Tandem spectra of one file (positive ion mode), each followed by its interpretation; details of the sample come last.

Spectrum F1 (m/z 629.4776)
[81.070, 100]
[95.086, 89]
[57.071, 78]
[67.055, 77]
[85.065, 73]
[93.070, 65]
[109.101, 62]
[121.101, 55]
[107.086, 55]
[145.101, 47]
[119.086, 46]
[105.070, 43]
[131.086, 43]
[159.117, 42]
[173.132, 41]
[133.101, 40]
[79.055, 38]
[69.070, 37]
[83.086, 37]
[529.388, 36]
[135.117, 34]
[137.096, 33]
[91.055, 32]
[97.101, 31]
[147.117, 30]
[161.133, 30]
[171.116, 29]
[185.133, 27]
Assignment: By mass alone: 173.132 C13H17+, 171.116 C13H15+, 161.133 C12H17+, 159.117 C12H15+, 147.117 C11H15+, 145.101 C11H13+, 137.096 C9H13O+, 131.086 C10H11+, 119.086 C9H11+, 109.101 C8H13+, 107.086 C8H11+, 105.070 C8H9+, 97.101 C7H13+, 95.086 C7H11+, 93.070 C7H9+, 91.055 C7H7+, 85.065 C5H9O+, 83.086 C6H11+, 81.070 C6H9+, 79.055 C6H7+, 69.070 C5H9+, 67.055 C5H7+, 57.071 C4H9+. Often a marker: 91.055 (benzyl or tropylium); isomers are possible. Eluted at 8.4 min.

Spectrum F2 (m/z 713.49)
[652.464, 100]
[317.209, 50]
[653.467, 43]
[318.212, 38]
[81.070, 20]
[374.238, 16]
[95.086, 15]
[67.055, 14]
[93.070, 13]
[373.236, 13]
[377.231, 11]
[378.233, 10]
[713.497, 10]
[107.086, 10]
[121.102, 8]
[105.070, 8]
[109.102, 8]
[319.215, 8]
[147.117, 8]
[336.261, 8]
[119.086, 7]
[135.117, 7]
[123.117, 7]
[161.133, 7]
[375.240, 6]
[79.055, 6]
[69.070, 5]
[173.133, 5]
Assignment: By mass alone: 173.133 C13H17+, 161.133 C12H17+, 147.117 C11H15+, 123.117 C9H15+, 119.086 C9H11+, 109.102 C8H13+, 107.086 C8H11+, 105.070 C8H9+, 95.086 C7H11+, 93.070 C7H9+, 81.070 C6H9+, 79.055 C6H7+, 69.070 C5H9+, 67.055 C5H7+. Eluted at 8.4 min.

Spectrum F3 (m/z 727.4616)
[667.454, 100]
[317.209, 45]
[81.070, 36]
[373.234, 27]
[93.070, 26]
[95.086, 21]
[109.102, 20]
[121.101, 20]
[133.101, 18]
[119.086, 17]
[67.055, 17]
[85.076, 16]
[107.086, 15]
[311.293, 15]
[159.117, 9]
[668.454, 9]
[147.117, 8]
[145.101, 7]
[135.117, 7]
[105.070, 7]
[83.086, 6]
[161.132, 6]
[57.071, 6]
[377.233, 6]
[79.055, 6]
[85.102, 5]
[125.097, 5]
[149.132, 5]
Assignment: By mass alone: 161.132 C12H17+, 159.117 C12H15+, 147.117 C11H15+, 145.101 C11H13+, 119.086 C9H11+, 109.102 C8H13+, 107.086 C8H11+, 105.070 C8H9+, 95.086 C7H11+, 93.070 C7H9+, 85.102 C6H13+, 85.076 C4H9N2+, 83.086 C6H11+, 81.070 C6H9+, 79.055 C6H7+, 67.055 C5H7+, 57.071 C4H9+. Eluted at 8.4 min.

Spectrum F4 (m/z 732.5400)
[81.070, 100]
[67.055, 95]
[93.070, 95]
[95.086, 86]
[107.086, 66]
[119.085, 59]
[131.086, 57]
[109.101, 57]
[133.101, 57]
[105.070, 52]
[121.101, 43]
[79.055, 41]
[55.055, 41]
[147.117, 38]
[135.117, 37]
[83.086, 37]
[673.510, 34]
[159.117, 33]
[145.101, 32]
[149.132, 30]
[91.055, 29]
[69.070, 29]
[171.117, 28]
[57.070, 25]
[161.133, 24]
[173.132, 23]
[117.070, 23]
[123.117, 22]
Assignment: By mass alone: 173.132 C13H17+, 171.117 C13H15+, 161.133 C12H17+, 159.117 C12H15+, 149.132 C11H17+, 147.117 C11H15+, 145.101 C11H13+, 131.086 C10H11+, 123.117 C9H15+, 119.085 C9H11+, 117.070 C9H9+, 109.101 C8H13+, 107.086 C8H11+, 105.070 C8H9+, 95.086 C7H11+, 93.070 C7H9+, 91.055 C7H7+, 83.086 C6H11+, 81.070 C6H9+, 79.055 C6H7+, 69.070 C5H9+, 67.055 C5H7+, 57.070 C4H9+, 55.055 C4H7+. Often a marker: 91.055 (benzyl or tropylium); isomers are possible. Eluted at 8.4 min.

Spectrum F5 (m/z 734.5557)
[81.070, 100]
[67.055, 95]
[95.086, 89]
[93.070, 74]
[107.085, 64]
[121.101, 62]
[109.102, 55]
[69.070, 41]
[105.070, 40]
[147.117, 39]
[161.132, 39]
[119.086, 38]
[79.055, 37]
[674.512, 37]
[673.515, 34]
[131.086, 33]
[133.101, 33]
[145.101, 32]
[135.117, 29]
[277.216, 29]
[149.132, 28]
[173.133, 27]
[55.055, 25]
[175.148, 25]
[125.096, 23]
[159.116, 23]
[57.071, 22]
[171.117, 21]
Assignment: By mass alone: 173.133 C13H17+, 171.117 C13H15+, 161.132 C12H17+, 159.116 C12H15+, 149.132 C11H17+, 147.117 C11H15+, 145.101 C11H13+, 131.086 C10H11+, 125.096 C8H13O+, 119.086 C9H11+, 109.102 C8H13+, 107.085 C8H11+, 105.070 C8H9+, 95.086 C7H11+, 93.070 C7H9+, 81.070 C6H9+, 79.055 C6H7+, 69.070 C5H9+, 67.055 C5H7+, 57.071 C4H9+, 55.055 C4H7+. Eluted at 8.4 min.

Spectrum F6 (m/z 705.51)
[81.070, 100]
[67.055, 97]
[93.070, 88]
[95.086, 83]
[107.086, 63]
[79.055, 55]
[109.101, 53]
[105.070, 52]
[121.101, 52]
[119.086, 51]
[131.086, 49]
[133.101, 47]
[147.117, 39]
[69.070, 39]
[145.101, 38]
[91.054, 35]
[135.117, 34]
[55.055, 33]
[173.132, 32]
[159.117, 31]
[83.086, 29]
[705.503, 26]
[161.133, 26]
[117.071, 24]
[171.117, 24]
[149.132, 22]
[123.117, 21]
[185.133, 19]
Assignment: By mass alone: 173.132 C13H17+, 171.117 C13H15+, 161.133 C12H17+, 159.117 C12H15+, 147.117 C11H15+, 145.101 C11H13+, 131.086 C10H11+, 123.117 C9H15+, 119.086 C9H11+, 117.071 C9H9+, 109.101 C8H13+, 107.086 C8H11+, 105.070 C8H9+, 95.086 C7H11+, 93.070 C7H9+, 91.054 C7H7+, 83.086 C6H11+, 81.070 C6H9+, 79.055 C6H7+, 69.070 C5H9+, 67.055 C5H7+, 55.055 C4H7+. Often a marker: 91.054 (benzyl or tropylium); isomers are possible. Eluted at 8.4 min.

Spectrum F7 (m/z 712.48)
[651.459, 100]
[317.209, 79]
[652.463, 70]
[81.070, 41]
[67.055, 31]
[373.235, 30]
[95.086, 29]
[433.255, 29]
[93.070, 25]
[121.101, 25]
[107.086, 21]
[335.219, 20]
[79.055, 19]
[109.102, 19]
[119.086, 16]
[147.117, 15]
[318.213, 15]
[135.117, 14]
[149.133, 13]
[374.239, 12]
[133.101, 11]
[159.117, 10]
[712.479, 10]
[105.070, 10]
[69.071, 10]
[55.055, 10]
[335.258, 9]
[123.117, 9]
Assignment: Ion formula probably C41H68NaO8+. The selected precursor is its M+1 isotope peak. Eluted at 8.4 min.

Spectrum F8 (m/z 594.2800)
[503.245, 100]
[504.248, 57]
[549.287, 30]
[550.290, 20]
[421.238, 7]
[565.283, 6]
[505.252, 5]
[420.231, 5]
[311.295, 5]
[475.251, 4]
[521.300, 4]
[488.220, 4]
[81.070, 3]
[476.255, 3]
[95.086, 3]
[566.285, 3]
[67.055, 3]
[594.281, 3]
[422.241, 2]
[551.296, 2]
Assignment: Unknown. Eluted at 8.4 min.

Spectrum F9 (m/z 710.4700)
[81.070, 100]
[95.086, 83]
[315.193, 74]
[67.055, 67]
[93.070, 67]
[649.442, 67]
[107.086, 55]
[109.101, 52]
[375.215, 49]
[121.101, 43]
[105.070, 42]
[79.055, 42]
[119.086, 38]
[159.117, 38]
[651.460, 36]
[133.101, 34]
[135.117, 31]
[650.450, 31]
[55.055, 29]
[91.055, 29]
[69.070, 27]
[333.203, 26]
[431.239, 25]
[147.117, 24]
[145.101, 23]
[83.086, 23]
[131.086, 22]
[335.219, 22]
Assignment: By mass alone: 159.117 C12H15+, 147.117 C11H15+, 145.101 C11H13+, 131.086 C10H11+, 119.086 C9H11+, 109.101 C8H13+, 107.086 C8H11+, 105.070 C8H9+, 95.086 C7H11+, 93.070 C7H9+, 91.055 C7H7+, 83.086 C6H11+, 81.070 C6H9+, 79.055 C6H7+, 69.070 C5H9+, 67.055 C5H7+, 55.055 C4H7+. Often a marker: 91.055 (benzyl or tropylium); isomers are possible. Eluted at 8.5 min.

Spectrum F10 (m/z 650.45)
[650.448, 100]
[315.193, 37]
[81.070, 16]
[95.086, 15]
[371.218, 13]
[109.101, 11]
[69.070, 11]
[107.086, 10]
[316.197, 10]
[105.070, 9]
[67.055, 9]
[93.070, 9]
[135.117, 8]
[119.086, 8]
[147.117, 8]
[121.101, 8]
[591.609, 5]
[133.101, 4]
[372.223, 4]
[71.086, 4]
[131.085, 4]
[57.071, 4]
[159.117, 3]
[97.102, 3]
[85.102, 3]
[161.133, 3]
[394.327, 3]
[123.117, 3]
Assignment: By mass alone: 161.133 C12H17+, 159.117 C12H15+, 147.117 C11H15+, 131.085 C10H11+, 123.117 C9H15+, 119.086 C9H11+, 109.101 C8H13+, 107.086 C8H11+, 105.070 C8H9+, 97.102 C7H13+, 95.086 C7H11+, 93.070 C7H9+, 85.102 C6H13+, 81.070 C6H9+, 71.086 C5H11+, 69.070 C5H9+, 67.055 C5H7+, 57.071 C4H9+. Eluted at 8.5 min.

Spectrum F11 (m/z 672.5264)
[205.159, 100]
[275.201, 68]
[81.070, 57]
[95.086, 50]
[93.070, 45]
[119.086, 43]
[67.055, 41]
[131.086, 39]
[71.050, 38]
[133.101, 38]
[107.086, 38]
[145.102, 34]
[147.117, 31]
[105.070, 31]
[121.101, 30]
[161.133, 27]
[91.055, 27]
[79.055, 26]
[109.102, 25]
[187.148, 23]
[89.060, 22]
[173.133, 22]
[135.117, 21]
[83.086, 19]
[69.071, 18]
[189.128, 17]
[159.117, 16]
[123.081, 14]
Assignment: By mass alone: 173.133 C13H17+, 161.133 C12H17+, 159.117 C12H15+, 147.117 C11H15+, 145.102 C11H13+, 131.086 C10H11+, 123.081 C8H11O+, 119.086 C9H11+, 109.102 C8H13+, 107.086 C8H11+, 105.070 C8H9+, 95.086 C7H11+, 93.070 C7H9+, 91.055 C7H7+, 89.060 C4H9O2+, 83.086 C6H11+, 81.070 C6H9+, 79.055 C6H7+, 71.050 C4H7O+, 69.071 C5H9+, 67.055 C5H7+. Often a marker: 91.055 (benzyl or tropylium), 89.060 (polyethylene glycol unit); isomers are possible. Eluted at 8.5 min.

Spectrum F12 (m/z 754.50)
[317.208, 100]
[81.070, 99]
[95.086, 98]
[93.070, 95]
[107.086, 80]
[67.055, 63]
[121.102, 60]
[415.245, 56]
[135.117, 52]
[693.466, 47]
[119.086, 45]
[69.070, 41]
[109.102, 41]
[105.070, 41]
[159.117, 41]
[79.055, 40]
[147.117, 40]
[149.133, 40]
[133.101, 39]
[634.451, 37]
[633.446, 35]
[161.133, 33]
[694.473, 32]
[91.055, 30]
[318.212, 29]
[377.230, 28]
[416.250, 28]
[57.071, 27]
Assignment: By mass alone: 161.133 C12H17+, 159.117 C12H15+, 149.133 C11H17+, 147.117 C11H15+, 119.086 C9H11+, 109.102 C8H13+, 107.086 C8H11+, 105.070 C8H9+, 95.086 C7H11+, 93.070 C7H9+, 91.055 C7H7+, 81.070 C6H9+, 79.055 C6H7+, 69.070 C5H9+, 67.055 C5H7+, 57.071 C4H9+. Often a marker: 91.055 (benzyl or tropylium); isomers are possible. Eluted at 8.6 min.

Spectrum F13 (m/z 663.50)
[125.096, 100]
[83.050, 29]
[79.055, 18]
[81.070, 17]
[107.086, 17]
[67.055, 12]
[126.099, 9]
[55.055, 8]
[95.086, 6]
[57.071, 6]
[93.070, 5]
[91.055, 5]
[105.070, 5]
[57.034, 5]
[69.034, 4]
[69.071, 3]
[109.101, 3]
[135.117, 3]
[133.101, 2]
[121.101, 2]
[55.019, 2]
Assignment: By mass alone: 107.086 C8H11+, 95.086 C7H11+, 93.070 C7H9+, 91.055 C7H7+, 83.050 C5H7O+, 81.070 C6H9+, 79.055 C6H7+, 67.055 C5H7+, 57.071 C4H9+, 55.055 C4H7+. Eluted at 8.7 min.

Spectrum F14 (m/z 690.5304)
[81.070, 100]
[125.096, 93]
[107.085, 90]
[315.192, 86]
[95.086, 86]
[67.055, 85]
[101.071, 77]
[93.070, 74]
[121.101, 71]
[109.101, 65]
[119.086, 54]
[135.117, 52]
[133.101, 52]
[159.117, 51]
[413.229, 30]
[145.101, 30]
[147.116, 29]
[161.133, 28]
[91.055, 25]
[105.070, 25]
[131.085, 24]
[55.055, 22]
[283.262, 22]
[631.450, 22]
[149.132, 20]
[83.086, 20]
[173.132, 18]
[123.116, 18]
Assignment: By mass alone: 161.133 C12H17+, 159.117 C12H15+, 149.132 C11H17+, 145.101 C11H13+, 131.085 C10H11+, 123.116 C9H15+, 119.086 C9H11+, 109.101 C8H13+, 107.085 C8H11+, 105.070 C8H9+, 101.071 C4H9N2O+, 95.086 C7H11+, 93.070 C7H9+, 91.055 C7H7+, 83.086 C6H11+, 81.070 C6H9+, 67.055 C5H7+, 55.055 C4H7+. Often a marker: 91.055 (benzyl or tropylium); isomers are possible. Eluted at 8.7 min.

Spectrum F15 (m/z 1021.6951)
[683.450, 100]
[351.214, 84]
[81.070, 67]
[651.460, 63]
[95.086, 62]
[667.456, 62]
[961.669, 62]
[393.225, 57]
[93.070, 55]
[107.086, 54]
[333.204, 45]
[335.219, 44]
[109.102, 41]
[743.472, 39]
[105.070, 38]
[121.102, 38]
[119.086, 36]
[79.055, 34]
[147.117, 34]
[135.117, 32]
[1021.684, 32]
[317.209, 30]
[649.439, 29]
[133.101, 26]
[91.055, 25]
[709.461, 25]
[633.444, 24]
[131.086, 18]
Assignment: By mass alone: 147.117 C11H15+, 131.086 C10H11+, 119.086 C9H11+, 109.102 C8H13+, 107.086 C8H11+, 105.070 C8H9+, 95.086 C7H11+, 93.070 C7H9+, 91.055 C7H7+, 81.070 C6H9+, 79.055 C6H7+. Often a marker: 91.055 (benzyl or tropylium); isomers are possible. Eluted at 8.8 min.

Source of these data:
Source: Euphorbiaceae
Mass spectrometer: Q-Exactive Plus
Preparation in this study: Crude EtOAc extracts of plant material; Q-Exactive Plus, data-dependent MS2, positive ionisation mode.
This injection: setting: New Caledonia; extract: ethyl acetate; method: Q-Exactive Plus, ddMS2, positive mode; material: plant crude extract
Dataset: New Caledonian Euphorbiaceae part1
Keywords: euphorbiaceae, new-caledonia
Accession: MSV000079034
